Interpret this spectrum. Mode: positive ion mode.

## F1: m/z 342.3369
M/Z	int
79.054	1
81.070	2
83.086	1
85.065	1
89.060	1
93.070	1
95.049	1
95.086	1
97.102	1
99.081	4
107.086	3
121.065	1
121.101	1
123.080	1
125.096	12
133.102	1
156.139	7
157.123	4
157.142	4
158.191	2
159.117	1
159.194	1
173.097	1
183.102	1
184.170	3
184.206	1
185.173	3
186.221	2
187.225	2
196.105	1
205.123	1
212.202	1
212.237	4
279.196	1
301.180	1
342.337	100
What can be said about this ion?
Best ion formula, uncertain: C21H44NO2+. Confidence 0.54. Elutes at 9.5 min.
Peaks:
- 342.337 C21H44NO2+ precursor
- 212.237 C14H30N+ (loss of C7H14O2)
- 212.202 C13H26NO+ (loss of C8H18O)
- 186.221 C12H28N+ (loss of C9H16O2)
- 184.206 C12H26N+ (loss of C9H18O2)
- 184.170 C11H22NO+ (loss of C10H22O)
- 158.191 C10H24N+ (loss of C11H20O2)
- 157.123 C9H17O2+ (loss of C12H27N)
- 156.139 C9H18NO+ (loss of C12H26O)
- 133.102 C10H13+
- 125.096 C8H13O+
- 123.080 C8H11O+
- 121.101 C9H13+
- 107.086 C8H11+
- 99.081 C6H11O+
- 97.102 C7H13+
- 95.086 C7H11+
- 95.049 C6H7O+
- 93.070 C7H9+
- 85.065 C5H9O+
- 83.086 C6H11+
- 81.070 C6H9+
- 79.054 C6H7+

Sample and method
Source given for the study: environmental samples
Acquired on: Q Exactive
Preparation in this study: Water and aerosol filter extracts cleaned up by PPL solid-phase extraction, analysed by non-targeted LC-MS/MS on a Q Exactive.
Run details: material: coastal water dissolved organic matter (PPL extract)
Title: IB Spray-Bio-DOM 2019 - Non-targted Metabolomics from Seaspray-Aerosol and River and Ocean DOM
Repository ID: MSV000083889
